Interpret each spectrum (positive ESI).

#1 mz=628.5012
(89.0605 | 100) C4H9O2+
(133.0863 | 47) C6H13O3+
(415.2545 | 46) C18H39O10+
(628.5007 | 22) C32H70NO10+ (precursor)
(177.1122 | 12) C8H17O4+
(91.0582 | 9)
(87.0446 | 6) C4H7O2+
(371.1018 | 5)
(107.0709 | 4) C4H11O3+
(415.2022 | 3)
(285.0110 | 3)
(221.1385 | 3)
(327.1992 | 3)
(355.0711 | 3)
(225.0414 | 2)
(614.8857 | 2)
(57.0708 | 2)
(299.0617 | 2)
(549.9904 | 2)
(120.8632 | 2)
(90.9771 | 2)
(472.0744 | 2)
(223.0621 | 2)
(124.0537 | 2)
(73.0476 | 2)
(92.0045 | 2)
(55.0508 | 2)
Result: Tentatively CCCCCCCCCCCCCCOCCOCCOCCOCCOCCOCCOCCOCCOCCO or a related isomer (C32H66O10, [M+NH4]+). tR 6.6 min.
Structure candidates for C32H66O10 [M+NH4]+, most likely first: CCCCCCCCCCCCCCOCCOCCOCCOCCOCCOCCOCCOCCOCCO (63%) | not listed (37%)

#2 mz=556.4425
(89.0603 | 100) C4H9O2+
(133.0860 | 45) C6H13O3+
(371.2274 | 44) C16H35O9+
(556.4399 | 18) C28H62NO9+ (precursor)
(177.1121 | 16) C8H17O4+
(87.0446 | 5) C4H7O2+
(107.0708 | 3)
(327.1998 | 3)
(283.1745 | 3)
(539.4102 | 3)
(221.1398 | 2)
(73.0654 | 2)
(71.0862 | 2)
(131.0705 | 2)
(130.0862 | 2)
(331.3978 | 1)
(167.1691 | 1)
(57.9116 | 1)
Result: [M+NH4]+ of C28H58O9; probably Octaethylene glycol monododecyl ether, CCCCCCCCCCCCOCCOCCOCCOCCOCCOCCOCCOCCO or a near isomer. tR 6.6 min.
Structure candidates for C28H58O9 [M+NH4]+, most likely first: Octaethylene glycol monododecyl ether, CCCCCCCCCCCCOCCOCCOCCOCCOCCOCCOCCOCCO (74%) | not listed (26%)

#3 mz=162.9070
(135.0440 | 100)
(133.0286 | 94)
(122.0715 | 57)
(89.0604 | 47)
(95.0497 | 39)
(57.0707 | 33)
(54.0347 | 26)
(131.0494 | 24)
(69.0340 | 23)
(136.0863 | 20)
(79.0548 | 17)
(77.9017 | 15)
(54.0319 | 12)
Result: Unknown. tR 6.6 min.

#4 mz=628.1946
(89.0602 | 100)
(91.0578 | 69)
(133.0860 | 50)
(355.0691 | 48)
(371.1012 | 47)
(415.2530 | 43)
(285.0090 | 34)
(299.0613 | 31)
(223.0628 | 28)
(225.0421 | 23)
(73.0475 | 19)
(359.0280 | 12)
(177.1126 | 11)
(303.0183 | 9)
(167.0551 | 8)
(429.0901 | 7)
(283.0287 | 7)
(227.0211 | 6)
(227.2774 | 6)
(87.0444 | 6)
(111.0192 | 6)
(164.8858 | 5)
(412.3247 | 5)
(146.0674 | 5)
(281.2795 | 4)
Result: Likely siloxane background ion. A better scan would help confirm this. tR 6.6 min.

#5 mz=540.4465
(89.0603 | 100)
(327.2012 | 58) C14H31O8+
(133.0860 | 50)
(540.4491 | 15) C28H62NO8+ (precursor)
(177.1118 | 11)
(57.0706 | 4) C4H9+
(87.0445 | 4) C4H7O2+
(107.0704 | 4)
(103.0394 | 3)
(523.4213 | 3)
(341.1809 | 2)
(283.1754 | 2)
(239.1487 | 2)
(71.0863 | 2)
(221.1379 | 2)
(132.9023 | 1)
(131.0711 | 1)
(195.1219 | 1)
(73.0654 | 1)
(216.2177 | 1)
(95.0862 | 1)
(151.0963 | 1)
(516.7269 | 1)
(185.0904 | 1)
(73.0293 | 1)
(106.1056 | 1)
Result: Tentatively CCCCCCCCCCCCCCOCCOCCOCCOCCOCCOCCOCCO or a related isomer (C28H58O8, [M+NH4]+). tR 6.5 min.
Structure candidates for C28H58O8 [M+NH4]+, most likely first: CCCCCCCCCCCCCCOCCOCCOCCOCCOCCOCCOCCO (61%) | not listed (39%)

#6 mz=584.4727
(89.0602 | 100) C4H9O2+
(371.2266 | 51) C16H35O9+
(133.0859 | 46) C6H13O3+
(584.4724 | 16) C30H66NO9+ (precursor)
(177.1119 | 15) C8H17O4+
(87.0445 | 5) C4H7O2+
(107.0705 | 4)
(71.0862 | 3)
(371.1796 | 3)
(73.0654 | 2)
(103.0391 | 2)
(91.9637 | 2)
(327.2005 | 2)
(469.9538 | 2)
(239.1489 | 2)
(455.4216 | 2)
(283.1765 | 1)
(531.6312 | 1)
(349.2181 | 1)
(119.0229 | 1)
(96.9707 | 1)
Result: Tentatively CCCCCCCCCCCCCCOCCOCCOCCOCCOCCOCCOCCOCCO or a related isomer (C30H62O9, [M+NH4]+). Likely class: Organooxygen compounds. tR 6.5 min.
Structure candidates for C30H62O9 [M+NH4]+, most likely first: CCCCCCCCCCCCCCOCCOCCOCCOCCOCCOCCOCCOCCO (59%) | not listed (41%)

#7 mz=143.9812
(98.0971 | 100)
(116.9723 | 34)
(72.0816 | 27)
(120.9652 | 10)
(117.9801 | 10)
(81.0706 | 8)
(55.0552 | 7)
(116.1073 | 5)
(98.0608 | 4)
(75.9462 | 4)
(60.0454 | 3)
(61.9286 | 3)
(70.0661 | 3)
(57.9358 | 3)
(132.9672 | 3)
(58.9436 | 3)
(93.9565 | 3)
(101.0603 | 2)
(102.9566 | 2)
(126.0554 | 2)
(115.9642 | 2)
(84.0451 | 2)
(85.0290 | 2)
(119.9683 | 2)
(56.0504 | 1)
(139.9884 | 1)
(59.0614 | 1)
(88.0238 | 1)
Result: No annotation. tR 6.6 min.

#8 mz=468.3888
(89.0603 | 100)
(283.1753 | 57) C12H27O7+
(133.0861 | 47)
(177.1123 | 15)
(451.3629 | 10) C24H51O7+ loss of NH3
(239.1503 | 8) C10H23O6+
(107.0702 | 6) C4H11O3+
(468.3896 | 5) C24H54NO7+ (precursor)
(221.2243 | 5)
(407.2216 | 4)
(101.8998 | 4)
(150.8239 | 4)
(157.0768 | 4)
(74.0706 | 4)
(57.0706 | 3)
Result: C24H54NO7+; most likely C24H50O7 as [M+NH4]+. No structure assigned. tR 6.5 min.
Structure candidates for C24H50O7 [M+NH4]+, most likely first: Hexaethylene glycol monododecyl ether, CCCCCCCCCCCCOCCOCCOCCOCCOCCOCCO (38%) | CCCCCCCCCCC(C)OCCOCCOCCOCCOCCOCCO (in silico) (5%) | not listed (57%)

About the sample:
Organism or sample type: Solanum tuberosum
Mass spectrometer: Orbitrap
Sample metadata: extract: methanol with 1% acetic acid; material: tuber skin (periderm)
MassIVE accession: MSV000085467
